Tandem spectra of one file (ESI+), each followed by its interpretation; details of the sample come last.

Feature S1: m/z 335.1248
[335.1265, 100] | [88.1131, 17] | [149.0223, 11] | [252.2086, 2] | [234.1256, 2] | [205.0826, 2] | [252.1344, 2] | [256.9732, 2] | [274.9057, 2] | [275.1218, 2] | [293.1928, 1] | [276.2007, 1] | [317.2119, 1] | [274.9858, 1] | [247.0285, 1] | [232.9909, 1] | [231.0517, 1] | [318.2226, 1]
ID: Unknown. Retention 12.3 min.

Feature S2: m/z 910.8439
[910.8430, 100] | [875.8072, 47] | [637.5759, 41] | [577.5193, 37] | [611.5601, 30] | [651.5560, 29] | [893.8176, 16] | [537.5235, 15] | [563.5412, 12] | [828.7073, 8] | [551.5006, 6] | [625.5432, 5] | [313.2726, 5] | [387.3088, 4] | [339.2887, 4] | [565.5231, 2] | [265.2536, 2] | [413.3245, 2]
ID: Neutral losses: NH3 to 893.8176, H2O + NH3 to 875.8072. Retention 10.3 min.

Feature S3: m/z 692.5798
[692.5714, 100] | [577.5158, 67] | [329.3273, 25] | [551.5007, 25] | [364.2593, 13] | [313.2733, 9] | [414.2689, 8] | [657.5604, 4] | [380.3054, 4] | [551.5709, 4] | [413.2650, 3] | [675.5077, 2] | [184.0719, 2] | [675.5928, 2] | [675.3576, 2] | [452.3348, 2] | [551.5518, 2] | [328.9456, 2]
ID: Formula candidates: C42H78NO6+ 0.12. Retention 7.0 min.

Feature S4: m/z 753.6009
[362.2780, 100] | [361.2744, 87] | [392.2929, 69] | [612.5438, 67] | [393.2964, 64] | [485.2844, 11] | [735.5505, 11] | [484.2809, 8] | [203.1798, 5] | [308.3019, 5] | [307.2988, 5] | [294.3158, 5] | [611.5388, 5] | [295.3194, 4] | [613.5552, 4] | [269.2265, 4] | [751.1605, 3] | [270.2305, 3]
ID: Formula candidates: C43H81N2O8+ 0.15. Retention 7.3 min.

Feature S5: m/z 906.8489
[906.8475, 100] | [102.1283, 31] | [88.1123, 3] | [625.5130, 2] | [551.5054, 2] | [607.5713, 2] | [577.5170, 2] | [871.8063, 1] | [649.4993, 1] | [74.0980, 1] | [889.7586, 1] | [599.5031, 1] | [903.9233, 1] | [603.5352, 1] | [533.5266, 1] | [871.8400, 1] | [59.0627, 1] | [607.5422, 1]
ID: Fragment formulas: 577.5170 C37H69O4+, 551.5054 C35H67O4+. Best ion formula, uncertain: C57H112NO6+. Class: Glycerolipids. Confidence 0.84. Retention 10.3 min.

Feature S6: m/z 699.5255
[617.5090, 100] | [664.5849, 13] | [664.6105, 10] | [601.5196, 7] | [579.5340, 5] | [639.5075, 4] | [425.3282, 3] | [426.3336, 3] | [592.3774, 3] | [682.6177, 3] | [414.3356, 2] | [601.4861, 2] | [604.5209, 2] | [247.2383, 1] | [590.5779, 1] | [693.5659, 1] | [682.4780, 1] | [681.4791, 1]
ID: Likely inorganic or metal-containing ion. Confidence 0.80. Retention 8.0 min.

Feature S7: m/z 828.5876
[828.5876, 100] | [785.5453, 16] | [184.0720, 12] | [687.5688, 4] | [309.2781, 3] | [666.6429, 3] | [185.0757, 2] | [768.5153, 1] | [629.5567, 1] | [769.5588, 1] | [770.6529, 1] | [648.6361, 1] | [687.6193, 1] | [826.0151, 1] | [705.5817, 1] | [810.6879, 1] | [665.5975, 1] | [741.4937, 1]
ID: Neutral losses: C2H8NO4P to 687.5688. Fragment formulas: 785.5453 C45H79NaO7P+, 665.5975 C42H82O3P+, 309.2781 C20H37O2+. Best ion formula, uncertain: C47H84NNaO7P+. Confidence 0.64. Retention 7.7 min.

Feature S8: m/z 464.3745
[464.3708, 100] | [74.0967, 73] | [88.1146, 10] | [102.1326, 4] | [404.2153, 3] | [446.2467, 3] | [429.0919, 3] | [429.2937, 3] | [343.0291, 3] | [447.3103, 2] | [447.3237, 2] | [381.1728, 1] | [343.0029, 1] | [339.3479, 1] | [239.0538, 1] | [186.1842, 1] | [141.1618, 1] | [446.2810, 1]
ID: By mass alone: 74.0967 C4H12N+. Formula candidates: C28H50NO4+ 0.24. Retention 9.1 min.

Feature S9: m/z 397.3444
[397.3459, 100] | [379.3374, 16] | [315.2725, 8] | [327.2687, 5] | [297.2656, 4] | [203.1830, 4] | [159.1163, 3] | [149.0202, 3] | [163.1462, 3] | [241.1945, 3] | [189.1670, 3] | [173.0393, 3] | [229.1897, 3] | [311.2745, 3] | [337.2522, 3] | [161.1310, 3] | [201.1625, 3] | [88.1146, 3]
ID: By mass alone: 159.1163 C12H15+. Retention 9.7 min.

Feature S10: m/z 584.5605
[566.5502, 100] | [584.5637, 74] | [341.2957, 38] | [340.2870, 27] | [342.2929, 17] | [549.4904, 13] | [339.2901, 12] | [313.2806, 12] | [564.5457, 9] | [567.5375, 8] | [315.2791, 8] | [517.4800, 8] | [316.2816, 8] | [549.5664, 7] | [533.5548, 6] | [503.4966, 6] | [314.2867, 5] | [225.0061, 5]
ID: Neutral losses: H2O to 566.5502. Ion formula C36H74NO4+; adduct and structure open. Retention 8.4 min.

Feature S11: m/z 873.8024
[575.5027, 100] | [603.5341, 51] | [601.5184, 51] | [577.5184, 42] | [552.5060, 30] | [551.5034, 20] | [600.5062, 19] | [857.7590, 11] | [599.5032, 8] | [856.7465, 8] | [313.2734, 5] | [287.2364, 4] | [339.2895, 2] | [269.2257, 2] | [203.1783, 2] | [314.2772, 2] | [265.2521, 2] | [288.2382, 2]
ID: Peaks explained: 603.5341 C39H71O4+, 601.5184 C39H69O4+, 575.5027 C37H67O4+. Best ion formula, uncertain: C55H105N2O5+. Confidence 0.73. Retention 10.4 min.

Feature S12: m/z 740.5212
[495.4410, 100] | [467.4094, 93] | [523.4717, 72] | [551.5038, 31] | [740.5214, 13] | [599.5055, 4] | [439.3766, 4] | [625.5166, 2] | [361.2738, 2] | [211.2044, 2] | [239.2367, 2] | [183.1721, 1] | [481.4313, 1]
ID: Best ion formula, uncertain: C39H76NNaO8P+. This ion alone may not settle the call. Confidence 0.61. Retention 9.7 min.

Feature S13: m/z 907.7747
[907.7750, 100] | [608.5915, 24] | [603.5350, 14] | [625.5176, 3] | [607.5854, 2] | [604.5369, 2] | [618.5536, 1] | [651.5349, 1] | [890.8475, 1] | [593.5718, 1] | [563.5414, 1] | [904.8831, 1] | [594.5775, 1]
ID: Best ion formula, uncertain: C59H103O6+. Confidence 0.52. Retention 10.7 min.

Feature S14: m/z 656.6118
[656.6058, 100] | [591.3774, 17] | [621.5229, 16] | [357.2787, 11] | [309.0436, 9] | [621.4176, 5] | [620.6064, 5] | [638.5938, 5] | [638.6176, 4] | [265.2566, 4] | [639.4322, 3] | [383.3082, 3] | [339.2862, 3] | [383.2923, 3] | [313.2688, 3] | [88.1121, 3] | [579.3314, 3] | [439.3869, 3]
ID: By mass alone: 88.1121 C5H14N+. Retention 7.9 min.

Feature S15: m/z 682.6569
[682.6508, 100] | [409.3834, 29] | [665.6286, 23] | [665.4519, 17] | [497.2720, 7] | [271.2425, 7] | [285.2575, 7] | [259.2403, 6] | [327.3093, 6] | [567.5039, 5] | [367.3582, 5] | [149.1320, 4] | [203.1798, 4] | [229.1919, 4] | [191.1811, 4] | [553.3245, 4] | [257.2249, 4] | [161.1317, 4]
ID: Neutral losses: NH3 to 665.6286. By mass alone: 161.1317 C12H17+, 149.1320 C11H17+. Retention 10.1 min.

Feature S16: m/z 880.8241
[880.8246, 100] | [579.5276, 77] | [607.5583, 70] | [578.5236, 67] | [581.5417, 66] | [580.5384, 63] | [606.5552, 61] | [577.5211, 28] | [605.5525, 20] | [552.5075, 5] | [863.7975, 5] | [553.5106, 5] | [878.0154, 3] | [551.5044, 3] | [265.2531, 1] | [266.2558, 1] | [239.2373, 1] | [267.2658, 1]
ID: Best ion formula, uncertain: C55H108NO6+. The selected precursor is its M+2 isotope peak. Retention 10.8 min.

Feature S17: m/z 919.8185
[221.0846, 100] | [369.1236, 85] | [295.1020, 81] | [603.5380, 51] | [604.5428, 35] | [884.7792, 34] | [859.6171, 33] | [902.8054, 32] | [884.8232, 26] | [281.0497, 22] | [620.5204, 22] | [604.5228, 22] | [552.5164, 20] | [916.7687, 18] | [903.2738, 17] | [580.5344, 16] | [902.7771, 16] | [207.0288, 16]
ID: Neutral losses: H2O + NH3 to 884.7792. Best ion formula, uncertain: C57H108NO7+. The selected precursor is its M+1 isotope peak. Retention 9.7 min.

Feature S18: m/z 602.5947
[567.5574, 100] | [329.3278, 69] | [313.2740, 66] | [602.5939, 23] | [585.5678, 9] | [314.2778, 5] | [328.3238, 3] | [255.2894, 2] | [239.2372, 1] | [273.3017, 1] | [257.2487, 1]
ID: Neutral losses: H2O + NH3 to 567.5574. Retention 7.8 min.

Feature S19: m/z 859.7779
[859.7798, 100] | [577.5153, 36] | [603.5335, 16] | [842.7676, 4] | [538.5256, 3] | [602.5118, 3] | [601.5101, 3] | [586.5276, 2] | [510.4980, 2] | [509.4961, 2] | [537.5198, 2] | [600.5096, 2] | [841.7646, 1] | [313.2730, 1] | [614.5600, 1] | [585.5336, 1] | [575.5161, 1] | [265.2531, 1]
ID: Best ion formula, uncertain: C55H103O6+. This ion alone may not settle the call. Retention 10.6 min.

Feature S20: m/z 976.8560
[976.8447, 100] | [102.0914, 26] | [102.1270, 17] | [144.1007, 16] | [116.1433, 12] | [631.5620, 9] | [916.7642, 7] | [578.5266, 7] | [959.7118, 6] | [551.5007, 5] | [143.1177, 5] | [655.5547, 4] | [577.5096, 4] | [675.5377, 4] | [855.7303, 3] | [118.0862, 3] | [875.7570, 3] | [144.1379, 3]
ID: By mass alone: 118.0862 C5H12NO2+, 116.1433 C7H18N+, 102.1270 C6H16N+, 102.0914 C5H12NO+. Retention 10.5 min.

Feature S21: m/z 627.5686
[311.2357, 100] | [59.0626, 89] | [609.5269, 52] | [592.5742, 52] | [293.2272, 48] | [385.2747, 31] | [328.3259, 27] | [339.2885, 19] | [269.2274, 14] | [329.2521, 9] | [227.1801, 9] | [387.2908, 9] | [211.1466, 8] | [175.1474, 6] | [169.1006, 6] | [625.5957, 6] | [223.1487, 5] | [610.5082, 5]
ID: Ion formula C37H75N2O5+; adduct and structure open. This ion alone may not settle the call. Retention 7.9 min.

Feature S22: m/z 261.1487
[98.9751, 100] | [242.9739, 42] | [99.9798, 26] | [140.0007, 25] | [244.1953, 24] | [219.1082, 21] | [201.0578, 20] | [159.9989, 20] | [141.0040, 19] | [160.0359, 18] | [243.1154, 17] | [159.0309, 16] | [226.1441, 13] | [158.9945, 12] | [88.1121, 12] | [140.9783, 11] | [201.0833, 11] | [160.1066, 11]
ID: By mass alone: 88.1121 C5H14N+. Retention 11.5 min.

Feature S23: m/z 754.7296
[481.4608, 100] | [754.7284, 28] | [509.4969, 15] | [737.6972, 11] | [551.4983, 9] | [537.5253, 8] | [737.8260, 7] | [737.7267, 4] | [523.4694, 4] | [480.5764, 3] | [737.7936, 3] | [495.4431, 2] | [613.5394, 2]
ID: Formula candidates: C47H96NO5+ 0.57. The first would be C47H92O5 as [M+NH4]+. Retention 10.4 min.

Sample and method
Sample origin: Mus musculus
Run details: treatment: palmitate + oleate; method: QTOF positive mode; material: macrophages; genotype: RAGE knockout
Study: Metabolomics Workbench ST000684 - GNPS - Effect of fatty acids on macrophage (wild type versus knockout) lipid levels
